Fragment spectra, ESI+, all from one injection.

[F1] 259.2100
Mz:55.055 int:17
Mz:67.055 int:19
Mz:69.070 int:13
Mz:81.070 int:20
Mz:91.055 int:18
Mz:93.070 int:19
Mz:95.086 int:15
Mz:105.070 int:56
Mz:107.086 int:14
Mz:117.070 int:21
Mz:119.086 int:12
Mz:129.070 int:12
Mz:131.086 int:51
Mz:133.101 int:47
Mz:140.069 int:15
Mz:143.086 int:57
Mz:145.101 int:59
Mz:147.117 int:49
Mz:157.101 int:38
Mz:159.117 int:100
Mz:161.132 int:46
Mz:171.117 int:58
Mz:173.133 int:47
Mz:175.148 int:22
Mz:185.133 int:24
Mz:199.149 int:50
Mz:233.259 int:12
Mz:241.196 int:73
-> Small ions: 69.070 C5H9+, 55.055 C4H7+. Elutes at 5.1 min.

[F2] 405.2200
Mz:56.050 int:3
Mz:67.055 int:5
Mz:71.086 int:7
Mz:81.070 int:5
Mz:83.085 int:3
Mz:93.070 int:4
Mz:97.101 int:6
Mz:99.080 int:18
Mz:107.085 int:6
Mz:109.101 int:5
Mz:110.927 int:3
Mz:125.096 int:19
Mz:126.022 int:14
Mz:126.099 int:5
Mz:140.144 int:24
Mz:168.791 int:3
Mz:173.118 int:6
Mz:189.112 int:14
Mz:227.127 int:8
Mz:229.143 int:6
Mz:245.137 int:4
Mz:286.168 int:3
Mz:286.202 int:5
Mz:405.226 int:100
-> Small ions: 173.118 C9H17O3+, 140.144 C9H18N+, 125.096 C8H13O+, 109.101 C8H13+, 107.085 C8H11+, 99.080 C6H11O+, 97.101 C7H13+, 93.070 C7H9+, 83.085 C6H11+, 81.070 C6H9+, 71.086 C5H11+, 67.055 C5H7+, 56.050 C3H6N+. Elutes at 5.1 min.

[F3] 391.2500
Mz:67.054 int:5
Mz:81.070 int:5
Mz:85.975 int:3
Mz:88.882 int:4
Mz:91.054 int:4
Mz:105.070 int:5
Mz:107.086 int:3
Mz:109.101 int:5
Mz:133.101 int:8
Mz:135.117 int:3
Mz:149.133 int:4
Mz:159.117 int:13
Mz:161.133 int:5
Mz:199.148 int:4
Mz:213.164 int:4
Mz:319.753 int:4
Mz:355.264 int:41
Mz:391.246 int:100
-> Small ions: 159.117 C12H15+, 135.117 C10H15+, 133.101 C10H13+, 109.101 C8H13+, 107.086 C8H11+, 105.070 C8H9+, 91.054 C7H7+, 81.070 C6H9+, 67.054 C5H7+. Elutes at 5.2 min.

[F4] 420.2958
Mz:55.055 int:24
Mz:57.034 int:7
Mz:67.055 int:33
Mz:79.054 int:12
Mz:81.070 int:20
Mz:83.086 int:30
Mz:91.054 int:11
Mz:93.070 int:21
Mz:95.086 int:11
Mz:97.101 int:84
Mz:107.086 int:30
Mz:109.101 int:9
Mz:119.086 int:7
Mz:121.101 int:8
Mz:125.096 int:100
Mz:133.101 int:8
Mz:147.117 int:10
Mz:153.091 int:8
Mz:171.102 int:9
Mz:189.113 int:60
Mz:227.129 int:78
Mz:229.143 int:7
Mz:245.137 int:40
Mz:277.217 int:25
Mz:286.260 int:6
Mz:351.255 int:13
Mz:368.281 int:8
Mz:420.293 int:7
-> Ion C21H42NO7+, likely [M+NH4]+ of C21H38O7; structure open. Confidence 0.87. Elutes at 5.3 min.
Annotated peaks: 420.293 precursor; 277.217 C18H29O2+; 229.143 C12H21O4+; 227.129 C12H19O4+; 189.113 C9H17O4+; 171.102 C9H15O3+; 153.091 C9H13O2+; 147.117 C11H15+; 133.101 C10H13+; 125.096 C8H13O+; 121.101 C9H13+; 119.086 C9H11+; 109.101 C8H13+; 107.086 C8H11+; 97.101 C7H13+; 95.086 C7H11+; 93.070 C7H9+; 91.054 C7H7+; 83.086 C6H11+; 81.070 C6H9+; 79.054 C6H7+; 67.055 C5H7+; 57.034 C3H5O+; 55.055 C4H7+

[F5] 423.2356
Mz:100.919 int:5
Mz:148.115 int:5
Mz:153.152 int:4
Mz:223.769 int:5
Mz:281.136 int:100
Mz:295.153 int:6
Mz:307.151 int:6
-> Ion formula probably C21H36NaO7+. Confidence 0.72. Elutes at 5.6 min.
Annotated peaks: 307.151 C15H24NaO5+; 295.153 C14H24NaO5+; 281.136 C13H22NaO5+

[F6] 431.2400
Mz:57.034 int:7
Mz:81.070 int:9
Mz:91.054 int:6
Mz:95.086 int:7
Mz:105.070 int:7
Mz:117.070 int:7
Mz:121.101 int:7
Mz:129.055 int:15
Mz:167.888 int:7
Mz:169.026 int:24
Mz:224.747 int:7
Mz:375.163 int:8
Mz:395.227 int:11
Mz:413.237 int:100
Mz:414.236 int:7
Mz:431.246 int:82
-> Small ions: 129.055 C6H9O3+, 121.101 C9H13+, 117.070 C9H9+, 105.070 C8H9+, 95.086 C7H11+, 91.054 C7H7+, 81.070 C6H9+, 57.034 C3H5O+. Elutes at 5.7 min.

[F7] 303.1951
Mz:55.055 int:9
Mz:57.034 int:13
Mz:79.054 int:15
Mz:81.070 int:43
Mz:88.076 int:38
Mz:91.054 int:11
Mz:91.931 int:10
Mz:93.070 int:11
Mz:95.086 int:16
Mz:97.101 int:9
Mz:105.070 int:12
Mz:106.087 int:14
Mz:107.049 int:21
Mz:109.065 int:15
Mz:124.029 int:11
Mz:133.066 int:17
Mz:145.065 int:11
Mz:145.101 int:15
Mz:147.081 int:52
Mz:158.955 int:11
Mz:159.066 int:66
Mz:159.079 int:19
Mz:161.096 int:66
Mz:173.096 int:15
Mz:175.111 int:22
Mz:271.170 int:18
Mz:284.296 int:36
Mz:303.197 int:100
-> Ion formula probably C19H27O3+. Confidence 0.68. Elutes at 5.7 min.
Annotated peaks: 303.197 precursor; 271.170 C18H23O2+ (CH4O lost); 175.111 C12H15O+; 173.096 C12H13O+; 161.096 C11H13O+; 147.081 C10H11O+; 145.101 C11H13+; 145.065 C10H9O+; 133.066 C9H9O+; 109.065 C7H9O+; 107.049 C7H7O+; 105.070 C8H9+; 97.101 C7H13+; 95.086 C7H11+; 93.070 C7H9+; 91.054 C7H7+; 81.070 C6H9+; 79.054 C6H7+; 57.034 C3H5O+; 55.055 C4H7+
Chance of each structure: CCC#CC=C1C(=O)C=CC1CCCCCCCC(=O)OC as [M+H]+: 0.15; CCC=CC=C1C(=O)C=CC1(O)CCCCCCCC(=O)OC as [M+H-H2O]+: 0.05; none of these: 0.80

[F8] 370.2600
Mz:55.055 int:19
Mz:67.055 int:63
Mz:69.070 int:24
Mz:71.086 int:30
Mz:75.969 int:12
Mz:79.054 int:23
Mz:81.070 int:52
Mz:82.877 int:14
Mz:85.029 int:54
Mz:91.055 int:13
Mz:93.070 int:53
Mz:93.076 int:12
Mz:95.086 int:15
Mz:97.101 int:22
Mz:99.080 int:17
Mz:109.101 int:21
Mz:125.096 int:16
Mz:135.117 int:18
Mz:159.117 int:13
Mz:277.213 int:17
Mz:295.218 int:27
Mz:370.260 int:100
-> Small ions: 159.117 C12H15+, 135.117 C10H15+, 109.101 C8H13+, 99.080 C6H11O+, 97.101 C7H13+, 95.086 C7H11+, 93.070 C7H9+, 85.029 C4H5O2+, 81.070 C6H9+, 79.054 C6H7+, 71.086 C5H11+, 69.070 C5H9+, 67.055 C5H7+, 55.055 C4H7+. Tentative formulas, best first: C20H36NO5+ (score 0.17, explains 80%). Elutes at 5.7 min.

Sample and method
Sample origin: Mus musculus
Acquired on: Q Exactive
Preparation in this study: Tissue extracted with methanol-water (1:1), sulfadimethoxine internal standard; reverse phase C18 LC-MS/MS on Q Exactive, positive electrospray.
Material: ileum
Extract: methanol-water (1:1)
Method: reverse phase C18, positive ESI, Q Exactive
Data set: ABX 3D Mouse Plates 1-16
